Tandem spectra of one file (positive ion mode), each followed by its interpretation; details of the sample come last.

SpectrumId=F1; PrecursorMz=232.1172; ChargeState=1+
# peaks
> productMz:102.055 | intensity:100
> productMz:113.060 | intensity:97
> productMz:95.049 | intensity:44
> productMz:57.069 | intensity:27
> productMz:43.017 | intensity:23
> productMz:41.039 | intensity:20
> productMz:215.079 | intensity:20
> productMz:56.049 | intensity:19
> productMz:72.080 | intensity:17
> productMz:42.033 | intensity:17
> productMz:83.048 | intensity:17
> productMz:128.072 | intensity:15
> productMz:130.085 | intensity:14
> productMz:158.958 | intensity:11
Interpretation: Likely formula C10H17NO5 ([M+H]+, ion C10H18NO5+). Confidence 0.86. Observed at 191 s.
Possible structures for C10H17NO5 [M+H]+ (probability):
- CC(=CC(=O)N(O)CCCC(=O)O)CCO (in silico) 18%
- other 82%
Peak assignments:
- m/z 41.039 C3H5+ (loss of C7H13NO5)
- m/z 42.033 C2H4N+ (loss of C8H14O5)
- m/z 43.017 C2H3O+ (loss of C8H15NO4)
- m/z 56.049 C3H6N+ (loss of C7H12O5)
- m/z 57.069 C4H9+ (loss of C6H9NO5)
- m/z 72.080 C4H10N+ (loss of C6H8O5)
- m/z 83.048 C5H7O+ (loss of C5H11NO4)
- m/z 95.049 C6H7O+ (loss of C4H11NO4)
- m/z 102.055 C4H8NO2+ (loss of C6H10O3)
- m/z 113.060 C6H9O2+ (loss of C4H9NO3)
- m/z 130.085 C6H12NO2+ (loss of C4H6O3)

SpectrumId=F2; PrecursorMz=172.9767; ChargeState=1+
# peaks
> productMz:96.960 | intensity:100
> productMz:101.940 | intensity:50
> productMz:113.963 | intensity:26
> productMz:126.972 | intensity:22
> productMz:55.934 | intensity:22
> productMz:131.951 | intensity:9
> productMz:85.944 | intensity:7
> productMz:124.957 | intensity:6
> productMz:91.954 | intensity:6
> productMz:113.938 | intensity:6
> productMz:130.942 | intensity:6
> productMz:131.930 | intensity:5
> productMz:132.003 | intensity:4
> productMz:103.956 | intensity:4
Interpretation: Reads as inorganic or metal-containing ion. Confidence 0.80. Observed at 183 s.

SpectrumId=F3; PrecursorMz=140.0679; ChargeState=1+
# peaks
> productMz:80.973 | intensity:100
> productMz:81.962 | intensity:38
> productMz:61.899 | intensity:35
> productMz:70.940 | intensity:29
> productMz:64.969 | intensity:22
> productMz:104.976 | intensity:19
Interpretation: Tentative composition C5H11NNaO2+. A better scan would help confirm this. Much of the strong signal is not assigned to this ion. Observed at 184 s.

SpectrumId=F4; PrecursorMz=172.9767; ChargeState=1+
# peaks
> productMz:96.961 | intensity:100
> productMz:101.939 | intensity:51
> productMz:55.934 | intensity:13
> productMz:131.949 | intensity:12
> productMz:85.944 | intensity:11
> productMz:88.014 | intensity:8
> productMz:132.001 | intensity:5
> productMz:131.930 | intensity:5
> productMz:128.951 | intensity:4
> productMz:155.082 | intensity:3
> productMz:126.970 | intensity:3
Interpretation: Reads as inorganic or metal-containing ion. Confidence 0.80. Observed at 196 s.

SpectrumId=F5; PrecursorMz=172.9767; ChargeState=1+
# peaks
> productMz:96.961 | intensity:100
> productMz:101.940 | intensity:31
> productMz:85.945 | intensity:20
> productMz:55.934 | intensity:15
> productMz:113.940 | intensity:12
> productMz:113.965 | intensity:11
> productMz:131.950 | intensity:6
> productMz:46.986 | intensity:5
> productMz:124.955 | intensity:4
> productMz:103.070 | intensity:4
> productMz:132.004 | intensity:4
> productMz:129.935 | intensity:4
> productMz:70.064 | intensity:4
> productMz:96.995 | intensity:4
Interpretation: Reads as inorganic or metal-containing ion. Confidence 0.80. Observed at 190 s.

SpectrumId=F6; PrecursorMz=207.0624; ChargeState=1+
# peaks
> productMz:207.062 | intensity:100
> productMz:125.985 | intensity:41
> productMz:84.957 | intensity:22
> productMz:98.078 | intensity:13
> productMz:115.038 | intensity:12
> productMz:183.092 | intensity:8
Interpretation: Tentative composition C9H12NaO4+. Observed at 194 s.

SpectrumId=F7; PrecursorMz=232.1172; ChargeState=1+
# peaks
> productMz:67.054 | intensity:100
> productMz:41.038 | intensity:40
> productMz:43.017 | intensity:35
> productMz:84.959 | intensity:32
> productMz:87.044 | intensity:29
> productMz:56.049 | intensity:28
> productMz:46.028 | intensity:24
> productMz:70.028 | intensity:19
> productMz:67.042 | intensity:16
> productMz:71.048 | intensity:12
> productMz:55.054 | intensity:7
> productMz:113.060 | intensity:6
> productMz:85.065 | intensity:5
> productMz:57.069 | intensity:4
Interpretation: Likely formula C10H17NO5 ([M+H]+, ion C10H18NO5+). Confidence 0.89. Observed at 189 s.
Possible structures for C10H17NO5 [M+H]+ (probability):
- CC(=CC(=O)N(O)CCCC(=O)O)CCO (in silico) 15%
- other 85%
Peak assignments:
- m/z 41.038 C3H5+ (loss of C7H13NO5)
- m/z 43.017 C2H3O+ (loss of C8H15NO4)
- m/z 46.028 CH4NO+ (loss of C9H14O4)
- m/z 55.054 C4H7+ (loss of C6H11NO5)
- m/z 56.049 C3H6N+ (loss of C7H12O5)
- m/z 67.054 C5H7+ (loss of C5H11NO5)
- m/z 70.028 C3H4NO+ (loss of C7H14O4)
- m/z 71.048 C4H7O+ (loss of C6H11NO4)
- m/z 85.065 C5H9O+ (loss of C5H9NO4)
- m/z 87.044 C4H7O2+ (loss of C6H11NO3)
- m/z 113.060 C6H9O2+ (loss of C4H9NO3)

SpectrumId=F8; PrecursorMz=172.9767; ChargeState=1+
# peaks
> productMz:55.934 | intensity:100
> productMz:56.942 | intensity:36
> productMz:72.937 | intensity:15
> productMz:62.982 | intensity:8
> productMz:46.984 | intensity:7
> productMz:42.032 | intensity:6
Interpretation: Reads as inorganic or metal-containing ion. Confidence 0.80. Observed at 188 s.

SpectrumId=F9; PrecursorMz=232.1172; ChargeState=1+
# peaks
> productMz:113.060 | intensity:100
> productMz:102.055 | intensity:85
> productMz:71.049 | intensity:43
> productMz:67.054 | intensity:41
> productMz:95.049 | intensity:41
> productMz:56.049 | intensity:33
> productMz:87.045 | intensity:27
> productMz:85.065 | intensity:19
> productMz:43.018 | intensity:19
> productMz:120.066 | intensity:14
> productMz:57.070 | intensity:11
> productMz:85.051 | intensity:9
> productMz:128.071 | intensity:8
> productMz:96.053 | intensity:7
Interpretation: Likely formula C10H17NO5 ([M+H]+, ion C10H18NO5+). Confidence 0.90. Observed at 187 s.
Possible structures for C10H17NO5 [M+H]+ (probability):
- CC(=CC(=O)N(O)CCCC(=O)O)CCO (in silico) 18%
- other 82%
Peak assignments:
- m/z 43.018 C2H3O+ (loss of C8H15NO4)
- m/z 56.049 C3H6N+ (loss of C7H12O5)
- m/z 57.070 C4H9+ (loss of C6H9NO5)
- m/z 67.054 C5H7+ (loss of C5H11NO5)
- m/z 71.049 C4H7O+ (loss of C6H11NO4)
- m/z 85.065 C5H9O+ (loss of C5H9NO4)
- m/z 87.045 C4H7O2+ (loss of C6H11NO3)
- m/z 95.049 C6H7O+ (loss of C4H11NO4)
- m/z 102.055 C4H8NO2+ (loss of C6H10O3)
- m/z 113.060 C6H9O2+ (loss of C4H9NO3)
- m/z 120.066 C4H10NO3+ (loss of C6H8O2)
- m/z 128.071 C6H10NO2+ (loss of C4H8O3)

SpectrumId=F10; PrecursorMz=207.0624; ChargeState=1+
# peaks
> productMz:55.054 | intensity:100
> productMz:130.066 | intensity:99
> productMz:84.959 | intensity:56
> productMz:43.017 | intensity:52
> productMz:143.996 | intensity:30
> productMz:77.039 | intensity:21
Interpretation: Composition C9H12NaO4+; not identified further. Another ion of the same compound would help confirm this. Much of the strong signal is not assigned to this ion. Observed at 193 s.

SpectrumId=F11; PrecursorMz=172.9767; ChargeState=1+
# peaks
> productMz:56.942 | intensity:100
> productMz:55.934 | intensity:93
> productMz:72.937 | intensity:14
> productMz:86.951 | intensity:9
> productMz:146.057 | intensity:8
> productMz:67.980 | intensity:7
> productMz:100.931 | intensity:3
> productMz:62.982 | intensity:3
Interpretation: Reads as inorganic or metal-containing ion. Confidence 0.80. Observed at 180 s.

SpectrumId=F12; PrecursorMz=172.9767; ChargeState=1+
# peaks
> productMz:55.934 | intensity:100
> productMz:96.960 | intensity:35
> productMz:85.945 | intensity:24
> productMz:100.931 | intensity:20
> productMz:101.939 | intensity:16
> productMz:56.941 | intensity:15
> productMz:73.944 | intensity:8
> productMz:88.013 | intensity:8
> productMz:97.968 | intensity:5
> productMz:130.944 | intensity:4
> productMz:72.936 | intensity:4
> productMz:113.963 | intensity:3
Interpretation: Reads as inorganic or metal-containing ion. Confidence 0.80. Observed at 183 s.

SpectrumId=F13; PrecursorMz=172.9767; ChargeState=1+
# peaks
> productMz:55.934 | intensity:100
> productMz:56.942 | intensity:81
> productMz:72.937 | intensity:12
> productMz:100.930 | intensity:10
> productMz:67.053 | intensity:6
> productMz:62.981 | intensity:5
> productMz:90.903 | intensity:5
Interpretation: Reads as inorganic or metal-containing ion. Confidence 0.80. Observed at 190 s.

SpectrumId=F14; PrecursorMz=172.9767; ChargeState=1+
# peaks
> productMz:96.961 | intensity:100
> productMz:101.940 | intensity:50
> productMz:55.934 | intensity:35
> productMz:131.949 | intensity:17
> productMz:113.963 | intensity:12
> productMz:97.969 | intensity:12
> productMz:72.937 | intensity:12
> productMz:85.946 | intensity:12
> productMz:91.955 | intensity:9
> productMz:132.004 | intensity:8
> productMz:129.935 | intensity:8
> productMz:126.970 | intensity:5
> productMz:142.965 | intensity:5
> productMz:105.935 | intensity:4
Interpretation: Reads as inorganic or metal-containing ion. Confidence 0.80. Observed at 188 s.

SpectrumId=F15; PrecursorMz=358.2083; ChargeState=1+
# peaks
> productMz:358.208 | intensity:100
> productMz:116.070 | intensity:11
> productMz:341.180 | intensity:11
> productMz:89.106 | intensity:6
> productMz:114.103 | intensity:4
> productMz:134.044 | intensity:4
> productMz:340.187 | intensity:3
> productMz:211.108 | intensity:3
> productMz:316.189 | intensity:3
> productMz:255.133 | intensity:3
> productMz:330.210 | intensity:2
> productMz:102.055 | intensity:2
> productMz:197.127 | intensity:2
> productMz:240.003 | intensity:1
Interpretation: [M+H]+ of C15H27N5O5; a weak lead is CC(C)CC(NC(=O)C1OC1C(=O)O)C(=O)NCCCCNC(=N)N or something close to it. Confidence 0.60. Observed at 188 s.
Possible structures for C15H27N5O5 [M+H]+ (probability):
- CC(C)CC(NC(=O)C1OC1C(=O)O)C(=O)NCCCCNC(=N)N 29%
- Asn-Lys-Pro, NCCCCC(NC(=O)C(N)CC(N)=O)C(=O)N1CCCC1C(=O)O 5%
- CC(C)CC(NC(=O)C1OC1C(=O)O)C(=O)NC(N)=NCCCCN 4%
- other 62%
Peak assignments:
- m/z 89.106 C4H13N2+
- m/z 102.055 C4H8NO2+
- m/z 114.103 C5H12N3+
- m/z 116.070 C5H10NO2+
- m/z 134.044 C4H8NO4+
- m/z 197.127 C8H15N5O+•
- m/z 211.108 C10H15N2O3+ (loss of C5H13N3O2)
- m/z 255.133 C12H19N2O4+ (loss of C3H9N3O)
- m/z 358.208 C15H28N5O5+ (precursor)

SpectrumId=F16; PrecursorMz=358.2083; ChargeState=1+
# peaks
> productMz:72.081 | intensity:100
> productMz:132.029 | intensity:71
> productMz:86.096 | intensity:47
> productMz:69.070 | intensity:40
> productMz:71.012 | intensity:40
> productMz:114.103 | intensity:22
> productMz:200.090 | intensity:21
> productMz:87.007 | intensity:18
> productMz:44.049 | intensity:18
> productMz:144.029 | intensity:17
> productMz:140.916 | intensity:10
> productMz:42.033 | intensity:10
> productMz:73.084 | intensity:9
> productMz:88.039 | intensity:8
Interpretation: [M+H]+ of C15H27N5O5; a weak lead is CC(C)CC(NC(=O)C1OC1C(=O)O)C(=O)NCCCCNC(=N)N or something close to it. Confidence 0.53. Observed at 186 s.
Possible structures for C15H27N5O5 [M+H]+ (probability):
- CC(C)CC(NC(=O)C1OC1C(=O)O)C(=O)NCCCCNC(=N)N 53%
- CCC(C)C(NC(=O)C1OC1C(=O)O)C(=O)NCCCCNC(=N)N (in silico) 9%
- CC(C)CC(NC(=O)C1OC1C(=O)O)C(=O)NC(N)=NCCCCN 3%
- other 35%
Peak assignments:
- m/z 42.033 C2H4N+
- m/z 44.049 C2H6N+
- m/z 69.070 C5H9+
- m/z 71.012 C3H3O2+
- m/z 72.081 C4H10N+
- m/z 86.096 C5H12N+
- m/z 87.007 C3H3O3+
- m/z 88.039 C3H6NO2+
- m/z 132.029 C4H6NO4+
- m/z 200.090 C7H12N4O3+•

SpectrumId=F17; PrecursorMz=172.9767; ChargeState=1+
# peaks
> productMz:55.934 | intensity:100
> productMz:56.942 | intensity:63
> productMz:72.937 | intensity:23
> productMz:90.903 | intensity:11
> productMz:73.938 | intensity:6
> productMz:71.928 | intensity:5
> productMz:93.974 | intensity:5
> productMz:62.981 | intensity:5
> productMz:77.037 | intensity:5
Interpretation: Reads as inorganic or metal-containing ion. Confidence 0.80. Observed at 194 s.

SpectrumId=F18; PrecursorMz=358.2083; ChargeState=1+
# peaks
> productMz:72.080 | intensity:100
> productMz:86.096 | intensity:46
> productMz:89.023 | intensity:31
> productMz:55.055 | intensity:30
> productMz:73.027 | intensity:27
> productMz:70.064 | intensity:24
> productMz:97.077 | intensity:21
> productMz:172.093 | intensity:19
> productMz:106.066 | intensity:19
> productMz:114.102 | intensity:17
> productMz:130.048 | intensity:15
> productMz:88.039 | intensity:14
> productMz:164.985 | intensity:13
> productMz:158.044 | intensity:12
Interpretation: Likely CC(C)CC(NC(=O)C1OC1C(=O)O)C(=O)NCCCCNC(=N)N or a close isomer (C15H27N5O5, [M+H]+). Confidence 0.78. Observed at 188 s.
Possible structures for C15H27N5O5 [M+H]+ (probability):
- CC(C)CC(NC(=O)C1OC1C(=O)O)C(=O)NCCCCNC(=N)N 78%
- CC(C)CC(NC(=O)C1OC1C(=O)O)C(=O)N(CCCCN)C(=N)N 4%
- other 18%
Peak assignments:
- m/z 55.055 C4H7+
- m/z 72.080 C4H10N+
- m/z 73.027 C3H5O2+
- m/z 86.096 C5H12N+
- m/z 88.039 C3H6NO2+
- m/z 89.023 C3H5O3+
- m/z 97.077 C5H9N2+
- m/z 106.066 C7H8N+
- m/z 114.102 C5H12N3+
- m/z 158.044 C6H8NO4+

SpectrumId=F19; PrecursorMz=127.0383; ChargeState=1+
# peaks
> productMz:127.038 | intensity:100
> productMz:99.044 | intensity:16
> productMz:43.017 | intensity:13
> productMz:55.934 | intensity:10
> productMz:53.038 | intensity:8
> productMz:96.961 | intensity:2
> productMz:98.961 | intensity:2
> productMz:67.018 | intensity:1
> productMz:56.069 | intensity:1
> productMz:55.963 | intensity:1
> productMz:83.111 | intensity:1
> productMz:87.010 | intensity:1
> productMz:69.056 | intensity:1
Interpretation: Tentative composition C6H7O3+. A better scan would help confirm this. Confidence 0.85. Observed at 187 s.
Peak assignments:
- m/z 43.017 C2H3O+ (loss of C4H4O2)
- m/z 53.038 C4H5+ (loss of C2H2O3)
- m/z 67.018 C4H3O+ (loss of C2H4O2)
- m/z 99.044 C5H7O2+ (loss of CO)
- m/z 127.038 C6H7O3+ (precursor)

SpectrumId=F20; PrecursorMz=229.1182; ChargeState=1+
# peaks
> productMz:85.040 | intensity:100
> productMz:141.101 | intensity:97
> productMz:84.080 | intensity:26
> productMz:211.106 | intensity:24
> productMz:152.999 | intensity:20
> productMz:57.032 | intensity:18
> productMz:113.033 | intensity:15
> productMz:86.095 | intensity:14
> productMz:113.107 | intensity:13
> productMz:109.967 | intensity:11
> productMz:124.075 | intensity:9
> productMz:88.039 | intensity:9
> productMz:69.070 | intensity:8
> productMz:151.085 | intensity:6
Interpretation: Likely formula C10H16N2O4 ([M+H]+, ion C10H17N2O4+). Likely class: Carboxylic acids and derivatives. A better scan would help confirm this. Confidence 0.92. Observed at 188 s.
Possible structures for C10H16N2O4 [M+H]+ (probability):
- CC(C)CC1NC(=O)C(CC(=O)O)NC1=O 19%
- 2-(5-butan-2-yl-3,6-dioxopiperazin-2-yl)acetic acid, CCC(C)C1NC(=O)C(CC(=O)O)NC1=O (in silico) 3%
- other 78%
Peak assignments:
- m/z 69.070 C5H9+ (loss of C5H8N2O4)
- m/z 84.080 C5H10N+ (loss of C5H7NO4)
- m/z 85.040 C3H5N2O+ (loss of C7H12O3)
- m/z 86.095 C5H12N+ (loss of C5H5NO4)
- m/z 88.039 C3H6NO2+ (loss of C7H11NO2)
- m/z 113.107 C6H13N2+ (loss of C4H4O4)
- m/z 124.075 C7H10NO+ (loss of C3H7NO3)
- m/z 141.101 C7H13N2O+ (loss of C3H4O3)

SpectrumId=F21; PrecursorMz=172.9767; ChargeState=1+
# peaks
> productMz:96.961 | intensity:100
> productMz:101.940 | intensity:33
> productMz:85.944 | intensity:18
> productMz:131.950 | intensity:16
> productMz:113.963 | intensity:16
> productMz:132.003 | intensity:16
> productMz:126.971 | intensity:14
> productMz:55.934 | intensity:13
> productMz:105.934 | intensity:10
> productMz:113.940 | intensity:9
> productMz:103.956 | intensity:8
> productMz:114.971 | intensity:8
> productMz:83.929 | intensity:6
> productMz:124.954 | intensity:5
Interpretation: Reads as inorganic or metal-containing ion. Confidence 0.80. Observed at 189 s.

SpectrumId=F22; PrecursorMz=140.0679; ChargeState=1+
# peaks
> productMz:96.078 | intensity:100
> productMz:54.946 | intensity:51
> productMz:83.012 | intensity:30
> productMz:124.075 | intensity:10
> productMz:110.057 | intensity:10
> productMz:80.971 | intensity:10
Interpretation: Tentative composition C5H11NNaO2+. A better scan would help confirm this. Confidence 0.83. Observed at 184 s.
Possible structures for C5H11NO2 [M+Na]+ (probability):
- VALINE, CC(C)C(N)C(=O)O 10%
- other 90%
Peak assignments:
- m/z 96.078 C4H11NNa+ (loss of CO2)
- m/z 110.057 C4H9NNaO+ (loss of CH2O)

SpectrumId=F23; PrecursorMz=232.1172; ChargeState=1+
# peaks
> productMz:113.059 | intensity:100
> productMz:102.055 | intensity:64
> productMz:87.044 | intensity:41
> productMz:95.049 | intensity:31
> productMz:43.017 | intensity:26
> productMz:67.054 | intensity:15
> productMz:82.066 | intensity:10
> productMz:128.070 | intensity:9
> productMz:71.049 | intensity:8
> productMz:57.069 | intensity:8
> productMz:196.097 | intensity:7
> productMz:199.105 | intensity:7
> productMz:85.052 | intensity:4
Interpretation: Likely formula C10H17NO5 ([M+H]+, ion C10H18NO5+). Confidence 0.87. Observed at 189 s.
Possible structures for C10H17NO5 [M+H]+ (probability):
- CC(=CC(=O)N(O)CCCC(=O)O)CCO (in silico) 18%
- other 82%
Peak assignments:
- m/z 43.017 C2H3O+ (loss of C8H15NO4)
- m/z 57.069 C4H9+ (loss of C6H9NO5)
- m/z 67.054 C5H7+ (loss of C5H11NO5)
- m/z 71.049 C4H7O+ (loss of C6H11NO4)
- m/z 82.066 C5H8N+ (loss of C5H10O5)
- m/z 87.044 C4H7O2+ (loss of C6H11NO3)
- m/z 95.049 C6H7O+ (loss of C4H11NO4)
- m/z 102.055 C4H8NO2+ (loss of C6H10O3)
- m/z 113.059 C6H9O2+ (loss of C4H9NO3)
- m/z 128.070 C6H10NO2+ (loss of C4H8O3)
- m/z 196.097 C10H14NO3+ (loss of 2 H2O)

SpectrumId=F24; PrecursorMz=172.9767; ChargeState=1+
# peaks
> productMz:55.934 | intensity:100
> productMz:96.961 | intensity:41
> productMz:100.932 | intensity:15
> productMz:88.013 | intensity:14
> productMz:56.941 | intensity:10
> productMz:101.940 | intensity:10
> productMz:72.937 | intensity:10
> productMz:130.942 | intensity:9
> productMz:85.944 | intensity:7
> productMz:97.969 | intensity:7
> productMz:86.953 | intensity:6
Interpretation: Reads as inorganic or metal-containing ion. Confidence 0.80. Observed at 189 s.

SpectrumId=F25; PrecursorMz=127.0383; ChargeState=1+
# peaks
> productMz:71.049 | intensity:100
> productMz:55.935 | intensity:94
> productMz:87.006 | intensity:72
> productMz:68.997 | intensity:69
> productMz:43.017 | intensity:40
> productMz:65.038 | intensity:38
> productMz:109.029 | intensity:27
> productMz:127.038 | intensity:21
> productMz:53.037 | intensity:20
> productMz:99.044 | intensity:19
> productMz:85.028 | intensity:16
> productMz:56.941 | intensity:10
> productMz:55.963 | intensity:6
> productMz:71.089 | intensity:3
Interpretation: Tentative composition C6H7O3+. A better scan would help confirm this. Confidence 0.82. Observed at 187 s.
Peak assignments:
- m/z 43.017 C2H3O+ (loss of C4H4O2)
- m/z 65.038 C5H5+ (loss of CH2O3)
- m/z 68.997 C3HO2+ (loss of C3H6O)
- m/z 71.049 C4H7O+ (loss of C2O2)
- m/z 85.028 C4H5O2+ (loss of C2H2O)
- m/z 99.044 C5H7O2+ (loss of CO)
- m/z 109.029 C6H5O2+ (loss of H2O)
- m/z 127.038 C6H7O3+ (precursor)

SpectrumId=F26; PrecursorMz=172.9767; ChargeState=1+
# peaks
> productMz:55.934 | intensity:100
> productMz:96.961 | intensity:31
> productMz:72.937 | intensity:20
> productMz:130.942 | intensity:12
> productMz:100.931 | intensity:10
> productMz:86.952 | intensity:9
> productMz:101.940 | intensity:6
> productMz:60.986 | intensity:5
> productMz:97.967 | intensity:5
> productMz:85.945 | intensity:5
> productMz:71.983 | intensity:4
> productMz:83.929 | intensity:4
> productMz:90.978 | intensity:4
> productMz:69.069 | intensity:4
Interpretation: Reads as inorganic or metal-containing ion. Confidence 0.80. Observed at 190 s.

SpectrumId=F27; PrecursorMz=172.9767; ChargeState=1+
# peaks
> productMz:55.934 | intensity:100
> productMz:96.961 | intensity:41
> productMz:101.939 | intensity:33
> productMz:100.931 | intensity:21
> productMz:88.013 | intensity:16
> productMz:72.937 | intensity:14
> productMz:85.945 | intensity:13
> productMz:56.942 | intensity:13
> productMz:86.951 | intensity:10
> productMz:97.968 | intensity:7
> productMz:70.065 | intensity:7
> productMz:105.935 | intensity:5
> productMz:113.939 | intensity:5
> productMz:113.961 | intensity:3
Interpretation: Reads as inorganic or metal-containing ion. Confidence 0.80. Observed at 188 s.

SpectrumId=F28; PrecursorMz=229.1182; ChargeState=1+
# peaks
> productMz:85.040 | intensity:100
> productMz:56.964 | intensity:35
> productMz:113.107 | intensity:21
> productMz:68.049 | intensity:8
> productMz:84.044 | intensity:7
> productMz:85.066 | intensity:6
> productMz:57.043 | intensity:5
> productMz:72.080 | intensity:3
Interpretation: Tentative composition C10H17N2O4+. Confidence 0.69. Observed at 188 s.
Peak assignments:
- m/z 68.049 C4H6N+ (loss of C6H11NO4)
- m/z 84.044 C4H6NO+ (loss of C6H11NO3)
- m/z 85.040 C3H5N2O+ (loss of C7H12O3)
- m/z 113.107 C6H13N2+ (loss of C4H4O4)

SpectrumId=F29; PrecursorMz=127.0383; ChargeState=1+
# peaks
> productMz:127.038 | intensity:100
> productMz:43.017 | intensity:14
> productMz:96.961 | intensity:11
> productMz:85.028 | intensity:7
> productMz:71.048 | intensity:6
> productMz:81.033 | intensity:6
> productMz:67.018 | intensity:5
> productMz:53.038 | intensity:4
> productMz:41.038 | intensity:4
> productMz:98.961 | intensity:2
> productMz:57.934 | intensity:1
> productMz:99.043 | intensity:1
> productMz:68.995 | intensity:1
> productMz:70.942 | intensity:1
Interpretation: Composition C6H7O3+; not identified further. Likely class: Pyrans. A better scan would help confirm this. Confidence 0.97. Observed at 183 s.
Peak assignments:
- m/z 41.038 C3H5+ (loss of C3H2O3)
- m/z 43.017 C2H3O+ (loss of C4H4O2)
- m/z 53.038 C4H5+ (loss of C2H2O3)
- m/z 67.018 C4H3O+ (loss of C2H4O2)
- m/z 71.048 C4H7O+ (loss of C2O2)
- m/z 81.033 C5H5O+ (loss of CH2O2)
- m/z 85.028 C4H5O2+ (loss of C2H2O)
- m/z 99.043 C5H7O2+ (loss of CO)
- m/z 127.038 C6H7O3+ (precursor)

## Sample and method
Organism: Aspergillus section Flavi
Mass spectrometer: Agilent Quadrupole Time-of-Flight LC/MS
Preparation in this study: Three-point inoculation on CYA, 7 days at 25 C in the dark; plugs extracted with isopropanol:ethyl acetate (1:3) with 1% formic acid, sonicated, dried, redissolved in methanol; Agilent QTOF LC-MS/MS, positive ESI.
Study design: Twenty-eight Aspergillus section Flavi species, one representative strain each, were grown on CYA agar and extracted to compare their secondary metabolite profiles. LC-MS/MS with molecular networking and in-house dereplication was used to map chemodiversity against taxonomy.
Medium: Czapek yeast agar (CYA)
Time: 7 days
Material: agar culture plugs
Extract: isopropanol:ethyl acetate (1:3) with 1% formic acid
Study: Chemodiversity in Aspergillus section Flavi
